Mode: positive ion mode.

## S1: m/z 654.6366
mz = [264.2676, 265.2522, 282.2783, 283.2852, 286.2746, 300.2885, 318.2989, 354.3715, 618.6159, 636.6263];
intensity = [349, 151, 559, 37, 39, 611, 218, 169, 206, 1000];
label = ["C18H34N+", "C18H33O+", "C18H36NO+", "", "", "C18H38NO2+", "C18H40NO3+", "C23H48NO+", "C41H80NO2+", "C41H82NO3+"]
Call: Likely the lipid Cer 41:0;O3 (C41H83NO4, [M+H]+). tR 1490 s.

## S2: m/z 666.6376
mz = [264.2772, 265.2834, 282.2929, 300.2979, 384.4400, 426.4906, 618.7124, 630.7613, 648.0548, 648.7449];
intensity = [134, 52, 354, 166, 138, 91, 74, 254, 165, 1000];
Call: Tentative composition C42H84NO4+. A better scan would help confirm this. Some main peaks are unassigned, so the spectrum may be mixed. tR 1499 s.

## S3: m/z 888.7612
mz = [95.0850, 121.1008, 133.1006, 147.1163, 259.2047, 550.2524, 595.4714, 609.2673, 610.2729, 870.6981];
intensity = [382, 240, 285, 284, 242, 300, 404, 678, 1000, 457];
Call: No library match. No formula scored well. Low-mass fragments fit 147.1163 C11H15+, 133.1006 C10H13+, 121.1008 C9H13+, 95.0850 C7H11+. tR 1497 s.

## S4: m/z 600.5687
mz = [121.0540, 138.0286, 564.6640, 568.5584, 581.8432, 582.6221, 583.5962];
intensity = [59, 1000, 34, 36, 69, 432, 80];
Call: Likely inorganic or metal-containing ion. tR 1491 s.

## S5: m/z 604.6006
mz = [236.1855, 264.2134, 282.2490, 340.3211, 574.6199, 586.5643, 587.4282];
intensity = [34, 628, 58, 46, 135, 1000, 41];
label = ["", "", "", "C21H42NO2+", "", "C40H74O2+•", ""]
Call: Likely the lipid Cer 40:1;O2 (C40H79NO3, [M+H-H2O]+). A better scan would help confirm this. tR 1498 s.

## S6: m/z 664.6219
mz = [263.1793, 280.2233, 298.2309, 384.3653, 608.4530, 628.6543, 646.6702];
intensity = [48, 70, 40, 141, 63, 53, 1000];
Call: The ion is C42H82NO4+. A better scan would help confirm this. Some main peaks are unassigned, so the spectrum may be mixed. tR 1492 s.

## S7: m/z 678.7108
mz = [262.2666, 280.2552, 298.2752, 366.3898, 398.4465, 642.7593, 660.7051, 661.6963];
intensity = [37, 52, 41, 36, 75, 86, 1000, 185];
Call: Likely inorganic or metal-containing ion. A better scan would help confirm this. tR 1500 s.

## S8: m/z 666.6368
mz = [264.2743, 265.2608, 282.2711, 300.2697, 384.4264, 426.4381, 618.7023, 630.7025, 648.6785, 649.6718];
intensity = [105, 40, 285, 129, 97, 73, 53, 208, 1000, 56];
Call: Tentative composition C42H84NO4+. A better scan would help confirm this. Some main peaks are unassigned, so the spectrum may be mixed. tR 1490 s.

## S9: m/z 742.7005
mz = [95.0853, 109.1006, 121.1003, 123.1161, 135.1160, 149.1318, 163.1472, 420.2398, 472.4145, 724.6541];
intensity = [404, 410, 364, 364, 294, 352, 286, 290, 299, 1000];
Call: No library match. No formula scored well. Low-mass fragments fit 163.1472 C12H19+, 149.1318 C11H17+, 135.1160 C10H15+, 123.1161 C9H15+, 121.1003 C9H13+, 109.1006 C8H13+, 95.0853 C7H11+. tR 1492 s.

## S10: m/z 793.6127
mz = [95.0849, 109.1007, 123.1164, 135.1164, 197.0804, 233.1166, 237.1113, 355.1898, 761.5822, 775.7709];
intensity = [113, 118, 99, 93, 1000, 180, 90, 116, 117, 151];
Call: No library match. No formula scored well. Low-mass fragments fit 135.1164 C10H15+, 123.1164 C9H15+, 109.1007 C8H13+, 95.0849 C7H11+. tR 1499 s.

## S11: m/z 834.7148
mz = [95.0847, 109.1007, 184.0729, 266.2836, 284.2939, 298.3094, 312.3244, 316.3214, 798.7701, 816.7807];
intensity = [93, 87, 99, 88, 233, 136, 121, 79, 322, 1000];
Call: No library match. No formula scored well. Low-mass fragments fit 109.1007 C8H13+, 95.0847 C7H11+. tR 1497 s.

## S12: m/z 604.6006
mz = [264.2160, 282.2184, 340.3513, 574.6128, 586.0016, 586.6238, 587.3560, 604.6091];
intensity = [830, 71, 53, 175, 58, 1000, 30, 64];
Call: The ion is C40H78NO2+. A better scan would help confirm this. Some main peaks are unassigned, so the spectrum may be mixed. tR 1488 s.

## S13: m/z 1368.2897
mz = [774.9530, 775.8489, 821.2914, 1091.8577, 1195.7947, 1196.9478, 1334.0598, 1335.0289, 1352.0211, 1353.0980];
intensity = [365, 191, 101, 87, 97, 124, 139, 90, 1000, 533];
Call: The ion is C84H171N2O10+. Another ion of the same compound would help confirm this. Some main peaks are unassigned, so the spectrum may be mixed. tR 1488 s.

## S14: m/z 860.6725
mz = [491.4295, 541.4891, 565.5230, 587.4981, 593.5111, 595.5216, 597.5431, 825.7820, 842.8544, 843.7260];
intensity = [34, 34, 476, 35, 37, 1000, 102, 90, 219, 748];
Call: The ion is C55H90NO6+. A better scan would help confirm this. tR 1494 s.

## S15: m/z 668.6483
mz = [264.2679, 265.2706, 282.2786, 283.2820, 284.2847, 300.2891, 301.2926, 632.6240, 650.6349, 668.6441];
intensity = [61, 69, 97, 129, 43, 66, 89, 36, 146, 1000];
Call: Likely inorganic or metal-containing ion. A better scan would help confirm this. tR 1485 s.

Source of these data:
Source given for the study: soil microbial community
Instrument: LTQ Orbitrap Velos Pro
Preparation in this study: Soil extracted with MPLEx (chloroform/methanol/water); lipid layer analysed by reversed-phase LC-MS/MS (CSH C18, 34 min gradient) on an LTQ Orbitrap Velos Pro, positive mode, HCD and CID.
This injection: material: arid grassland soil; time: 0 min after wet-up; treatment: dry soil, no rewetting; method: LC-MS/MS positive mode, reversed-phase lipidomics
Dataset: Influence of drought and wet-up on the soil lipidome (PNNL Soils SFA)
